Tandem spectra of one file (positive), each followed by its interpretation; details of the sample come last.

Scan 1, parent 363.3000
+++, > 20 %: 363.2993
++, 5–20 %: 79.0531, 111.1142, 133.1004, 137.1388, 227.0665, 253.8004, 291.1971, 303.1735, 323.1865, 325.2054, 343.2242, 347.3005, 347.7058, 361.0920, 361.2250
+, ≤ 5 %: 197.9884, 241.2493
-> Ion formula C20H40N2NaO2+; adduct and structure open. Another ion of the same compound would help confirm this. It comes off at 361 s.

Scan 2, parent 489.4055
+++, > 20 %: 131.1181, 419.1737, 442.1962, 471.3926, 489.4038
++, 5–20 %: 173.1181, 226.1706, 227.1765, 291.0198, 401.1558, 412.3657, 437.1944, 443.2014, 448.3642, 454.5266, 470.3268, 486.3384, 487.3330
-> Best ion formula, uncertain: C30H53N2O3+. It comes off at 326 s.

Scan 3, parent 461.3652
+++, > 20 %: 165.0908 [C10H13O2+], 166.0936
++, 5–20 %: 149.1317 [C11H17+], 205.1265, 219.1411, 239.0696, 310.3140, 343.2227, 355.2253, 362.1854, 395.1935, 399.6719, 401.6833, 409.2976, 413.2214, 414.3490, 444.3532, 459.1317
-> Best ion formula, uncertain: C29H49O4+. Class: Prenol lipids. (p = 0.62). It comes off at 388 s.
Ranked candidates for C29H48O4 [M+H]+: 13'-carboxy-alpha-tocopherol, Cc1c(C)c2c(c(C)c1O)CCC(C)(CCCC(C)CCCC(C)CCCC(C)C(=O)O)O2: 43% | other: 57%

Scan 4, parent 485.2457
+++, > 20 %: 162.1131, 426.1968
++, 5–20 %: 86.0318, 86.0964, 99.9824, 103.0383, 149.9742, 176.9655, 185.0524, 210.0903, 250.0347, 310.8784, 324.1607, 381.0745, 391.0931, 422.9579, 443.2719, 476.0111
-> Small ions: 103.0383 C4H7O3+, 86.0964 C5H12N+. Formula: undetermined. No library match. It comes off at 302 s.

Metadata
Organism or sample type: Homo sapiens
MS platform: impact
Time: day 18
Clinical group: healthy
Extract: ethanol-water (9:1)
Method: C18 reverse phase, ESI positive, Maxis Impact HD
Material: feces
Title: Malawi Legume Study
